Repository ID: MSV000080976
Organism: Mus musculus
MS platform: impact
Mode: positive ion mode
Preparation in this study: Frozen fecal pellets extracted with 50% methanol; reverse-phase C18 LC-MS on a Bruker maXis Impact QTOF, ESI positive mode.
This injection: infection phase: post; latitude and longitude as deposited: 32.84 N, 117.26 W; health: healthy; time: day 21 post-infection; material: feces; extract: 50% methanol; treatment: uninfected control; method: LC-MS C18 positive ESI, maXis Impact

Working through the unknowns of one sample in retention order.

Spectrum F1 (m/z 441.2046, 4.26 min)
137.0633 <7>
145.0324 <33>
146.0355 <3>
149.0645 <4>
177.0581 <100>
178.0618 <12>
206.1211 <3>
250.1483 <5>
265.1561 <10> <C14H21N2O3+>
267.1736 <5> <C14H23N2O3+>
Annotation: [M+H]+ of C24H28N2O6, probably Diferuloyl putrescine, COc1cc(C=CC(=O)NCCCCNC(=O)C=Cc2ccc(O)c(OC)c2)ccc1O. This scan alone may not settle the call.
Structure candidates for C24H28N2O6 [M+H]+, most likely first: Diferuloyl putrescine, COc1cc(C=CC(=O)NCCCCNC(=O)C=Cc2ccc(O)c(OC)c2)ccc1O: 0.78; other: 0.22

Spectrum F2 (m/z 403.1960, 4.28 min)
120.0840 <2>
273.1379 <3>
273.1714 <9> <C14H25O5+>
331.1754 <100>
332.1789 <16>
345.1906 <12>
346.1929 <2>
348.2894 <2>
357.1568 <2>
403.1957 <91> <precursor>
Annotation: C17H32NaO9+; most likely C17H32O9 as [M+Na]+. No structure assigned.
Structure candidates for C17H32O9 [M+Na]+, most likely first: C=CCOCCOCCOCCOCCOCCOCCOCC(=O)O: 0.21; C=COCCOCCOCCOCCOCCOCCOCCC(=O)O: 0.13; C=CC(=O)OCCOCCOCCOCCOCCOCCOCCO: 0.04; other: 0.62

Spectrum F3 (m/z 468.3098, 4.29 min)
110.0760 <55>
156.0810 <95> <C11H10N+>
159.1223 <9>
180.1059 <15>
342.1603 <16>
344.1743 <15>
345.1759 <8>
422.3028 <24> <C23H40N3O4+>
466.2934 <17>
468.3090 <100> <precursor>
Annotation: Best ion formula, uncertain: C24H42N3O6+.

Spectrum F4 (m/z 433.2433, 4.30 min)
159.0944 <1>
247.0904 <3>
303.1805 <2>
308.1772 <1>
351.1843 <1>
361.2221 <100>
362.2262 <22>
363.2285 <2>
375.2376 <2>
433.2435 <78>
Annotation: C19H38NaO9+; most likely C19H38O9 as [M+Na]+. No structure assigned.
Structure candidates for C19H38O9 [M+Na]+, most likely first: CCCCOCCOCCOCCOCCOCCOCCOCCC(=O)O: 0.23; other: 0.77

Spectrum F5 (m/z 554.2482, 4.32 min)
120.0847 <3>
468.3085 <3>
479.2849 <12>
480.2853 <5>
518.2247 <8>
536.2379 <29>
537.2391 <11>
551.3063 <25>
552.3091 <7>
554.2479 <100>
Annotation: Precursor loses H2O to 536.2379, 2 H2O to 518.2247. No confident formula. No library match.

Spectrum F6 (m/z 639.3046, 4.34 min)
345.1475 <100> <C18H21N2O5+>
346.1504 <21>
470.2306 <9> <C25H32N3O6+>
522.2460 <11>
536.2378 <10>
537.2393 <5>
538.2378 <16> <C32H32N3O5+>
540.2333 <5> <C28H34N3O8+>
542.2545 <21> <C28H36N3O8+>
639.3021 <5> <precursor>
Annotation: C33H43N4O9+; most likely C33H42N4O9 as [M+H]+. No structure assigned. Likely class: Tetrapyrroles and derivatives. This scan alone may not settle the call.

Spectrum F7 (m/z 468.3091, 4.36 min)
110.0754 <51>
111.0786 <5>
156.0811 <100> <C11H10N+>
157.0833 <10>
180.1063 <6>
342.1607 <5>
422.3029 <19> <C23H40N3O4+>
423.3069 <7>
424.3179 <5> <C23H42N3O4+>
468.3094 <90> <precursor>
Annotation: C24H42N3O6+; most likely C24H41N3O6 as [M+H]+. No structure assigned. This scan alone may not settle the call.

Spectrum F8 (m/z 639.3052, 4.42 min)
345.1478 <100> <C18H21N2O5+>
346.1527 <27>
347.1582 <6>
470.2313 <7> <C25H32N3O6+>
472.2469 <10> <C25H34N3O6+>
522.2462 <14> <C25H36N3O9+>
536.2387 <11> <C29H34N3O7+>
538.2384 <16> <C32H32N3O5+>
542.2537 <27> <C28H36N3O8+>
639.3015 <7> <precursor>
Annotation: Best ion formula, uncertain: C33H43N4O9+. This scan alone may not settle the call.

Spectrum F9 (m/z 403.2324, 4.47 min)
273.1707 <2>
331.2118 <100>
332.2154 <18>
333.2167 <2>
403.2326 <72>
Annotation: C18H36NaO8+; most likely C18H36O8 as [M+Na]+. No structure assigned.
Structure candidates for C18H36O8 [M+Na]+, most likely first: CC(O)COC(C)COC(C)COC(C)COC(C)COCCC(=O)O: 0.30; CCC(C)COCCOCCOCCOCCOCCOCCC(=O)O: 0.12; CC(O)COC(C)COC(C)COC(C)COC(C)COC(C)C(=O)O (in silico): 0.03; other: 0.55

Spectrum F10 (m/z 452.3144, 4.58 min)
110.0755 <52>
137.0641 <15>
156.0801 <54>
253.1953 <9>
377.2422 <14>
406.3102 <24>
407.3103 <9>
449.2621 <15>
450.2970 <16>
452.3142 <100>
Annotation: C24H42N3O5+; most likely C24H41N3O5 as [M+H]+. No structure assigned.

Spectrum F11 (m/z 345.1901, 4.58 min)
107.0899 <12>
137.0643 <9>
143.0898 <10>
145.1063 <14>
147.1211 <12>
241.1003 <12>
255.1168 <17>
273.1719 <93> <C14H25O5+>
274.1796 <22>
345.1915 <100> <precursor>
Annotation: C15H30NaO7+; most likely C15H30O7 as [M+Na]+. No structure assigned. This scan alone may not settle the call.
Structure candidates for C15H30O7 [M+Na]+, most likely first: CC(O)COC(C)COC(C)COC(C)COCCC(=O)O: 0.18; CC(O)COC(C)COC(C)COC(C)COC(C)C(=O)O (in silico): 0.10; CCCCOCCOCCOCCOCCOCCC(=O)O: 0.06; other: 0.66

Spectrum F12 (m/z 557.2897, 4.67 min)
148.0078 <90> <C4H6NO3S+>
192.1050 <37> <C8H18NO2S+>
305.1913 <21>
373.2025 <27>
396.1835 <19> <C18H31NNaO5S+>
428.2099 <16>
498.2165 <34> <C22H37NNaO8S+>
554.2476 <100>
555.2519 <44>
557.2898 <94> <precursor>
Annotation: C25H46N2NaO8S+; most likely C25H46N2O8S as [M+Na]+. No structure assigned. This ion alone may not settle the call.

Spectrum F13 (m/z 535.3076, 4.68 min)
126.0260 <20>
148.0080 <7> <C4H6NO3S+>
249.1886 <18> <C13H29O2S+>
409.3079 <9> <C23H41N2O4+>
410.2937 <40>
411.2968 <12>
463.2894 <28> <C22H43N2O6S+>
464.2948 <8>
533.3444 <8>
535.3089 <100> <precursor>
Annotation: Best ion formula, uncertain: C25H47N2O8S+.
Structure candidates for C25H46N2O8S [M+H]+, most likely first: C[N+](C)(C)CC(CC(=O)[O-])OC(=O)CCCCCCCC=CCCCCCC(=O)NCCS(=O)(=O)O (in silico): 0.22; other: 0.78

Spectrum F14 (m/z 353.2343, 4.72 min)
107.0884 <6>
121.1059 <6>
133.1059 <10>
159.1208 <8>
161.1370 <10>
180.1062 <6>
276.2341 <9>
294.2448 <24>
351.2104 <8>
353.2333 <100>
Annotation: Best ion formula, uncertain: C20H33O5+.

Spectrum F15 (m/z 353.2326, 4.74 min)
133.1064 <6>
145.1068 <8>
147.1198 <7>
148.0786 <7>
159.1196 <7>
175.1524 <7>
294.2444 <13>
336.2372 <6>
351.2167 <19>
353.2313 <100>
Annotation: Best ion formula, uncertain: C20H33O5+. This scan alone may not settle the call.

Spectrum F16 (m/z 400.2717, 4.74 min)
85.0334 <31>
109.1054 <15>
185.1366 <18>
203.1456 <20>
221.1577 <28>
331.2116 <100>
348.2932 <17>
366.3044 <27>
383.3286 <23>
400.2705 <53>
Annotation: Best ion formula, uncertain: C21H38NO6+. Much of the strong signal is not assigned to this ion.

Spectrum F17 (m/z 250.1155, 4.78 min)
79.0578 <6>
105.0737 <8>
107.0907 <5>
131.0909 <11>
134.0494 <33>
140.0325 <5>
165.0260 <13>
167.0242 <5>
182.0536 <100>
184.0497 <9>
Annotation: Best ion formula, uncertain: C11H16N5S+. This scan alone may not settle the call. Much of the strong signal is not assigned to this ion.

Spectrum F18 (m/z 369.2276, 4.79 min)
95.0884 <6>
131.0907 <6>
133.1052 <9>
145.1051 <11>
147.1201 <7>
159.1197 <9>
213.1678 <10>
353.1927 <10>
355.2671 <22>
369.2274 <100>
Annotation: The ion is C18H34NaO6+. This ion alone may not settle the call.

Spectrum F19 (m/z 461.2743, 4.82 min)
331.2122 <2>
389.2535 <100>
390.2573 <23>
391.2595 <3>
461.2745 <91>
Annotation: C21H42NaO9+; most likely C21H42O9 as [M+Na]+. No structure assigned.
Structure candidates for C21H42O9 [M+Na]+, most likely first: CC(O)COC(C)COC(C)COC(C)COC(C)COC(C)COCCC(=O)O: 0.24; CC(O)COC(C)COC(C)COC(C)COC(C)COC(C)COC(C)C(=O)O (in silico): 0.11; other: 0.65

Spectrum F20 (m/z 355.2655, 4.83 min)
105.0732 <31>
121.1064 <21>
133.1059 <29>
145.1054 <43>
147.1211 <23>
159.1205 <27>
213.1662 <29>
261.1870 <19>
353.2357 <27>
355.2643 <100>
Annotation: The ion is C24H35O2+. Much of the strong signal is not assigned to this ion.

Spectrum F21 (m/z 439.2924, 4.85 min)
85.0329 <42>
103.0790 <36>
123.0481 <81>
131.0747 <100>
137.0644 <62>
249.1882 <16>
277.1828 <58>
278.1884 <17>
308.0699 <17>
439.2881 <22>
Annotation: Best ion formula, uncertain: C21H43O9+. This ion alone may not settle the call. Much of the strong signal is not assigned to this ion.

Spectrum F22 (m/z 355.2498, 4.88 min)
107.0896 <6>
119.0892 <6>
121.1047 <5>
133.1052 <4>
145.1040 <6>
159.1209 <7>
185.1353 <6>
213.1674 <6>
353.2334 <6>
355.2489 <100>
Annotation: The ion is C20H35O5+. This scan alone may not settle the call.

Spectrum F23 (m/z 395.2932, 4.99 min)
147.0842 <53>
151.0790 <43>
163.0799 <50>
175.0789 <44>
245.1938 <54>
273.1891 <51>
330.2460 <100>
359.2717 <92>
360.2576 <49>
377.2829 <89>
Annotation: Precursor loses H2O to 377.2829, H2O + NH3 to 360.2576, 2 H2O to 359.2717. No confident formula. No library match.

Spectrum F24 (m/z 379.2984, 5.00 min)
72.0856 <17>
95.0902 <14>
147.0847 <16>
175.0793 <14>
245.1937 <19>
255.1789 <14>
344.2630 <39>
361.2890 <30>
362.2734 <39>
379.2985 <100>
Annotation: The ion is C22H39N2O3+. This scan alone may not settle the call.

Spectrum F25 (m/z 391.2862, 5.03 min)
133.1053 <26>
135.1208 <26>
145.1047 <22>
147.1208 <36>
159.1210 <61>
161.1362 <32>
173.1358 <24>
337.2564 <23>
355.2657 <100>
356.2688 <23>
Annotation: The ion is C24H39O4+. This scan alone may not settle the call. Much of the strong signal is not assigned to this ion.

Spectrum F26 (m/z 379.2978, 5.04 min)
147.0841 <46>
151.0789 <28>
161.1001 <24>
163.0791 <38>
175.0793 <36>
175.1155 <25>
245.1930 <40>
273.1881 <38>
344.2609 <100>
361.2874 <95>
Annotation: Best ion formula, uncertain: C22H39N2O3+. This scan alone may not settle the call. Much of the strong signal is not assigned to this ion.

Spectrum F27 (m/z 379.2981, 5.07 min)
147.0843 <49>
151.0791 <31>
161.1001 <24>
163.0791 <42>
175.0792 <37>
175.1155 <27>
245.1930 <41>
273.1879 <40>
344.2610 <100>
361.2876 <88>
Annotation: Best ion formula, uncertain: C22H39N2O3+. Much of the strong signal is not assigned to this ion.

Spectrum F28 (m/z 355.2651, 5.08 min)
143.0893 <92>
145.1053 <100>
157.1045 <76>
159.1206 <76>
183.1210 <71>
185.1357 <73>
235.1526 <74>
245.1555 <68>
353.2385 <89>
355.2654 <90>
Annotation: The ion is C24H35O2+. Much of the strong signal is not assigned to this ion.

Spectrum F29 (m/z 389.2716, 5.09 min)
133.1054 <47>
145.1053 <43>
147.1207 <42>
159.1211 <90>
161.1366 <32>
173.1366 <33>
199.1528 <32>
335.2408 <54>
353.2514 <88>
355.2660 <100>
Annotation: The ion is C24H37O4+. Much of the strong signal is not assigned to this ion.

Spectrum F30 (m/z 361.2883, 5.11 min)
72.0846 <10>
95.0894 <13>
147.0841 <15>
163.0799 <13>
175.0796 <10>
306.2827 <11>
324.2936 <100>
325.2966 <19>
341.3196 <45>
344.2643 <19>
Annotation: Best ion formula, uncertain: C22H37N2O2+. This scan alone may not settle the call. Much of the strong signal is not assigned to this ion.
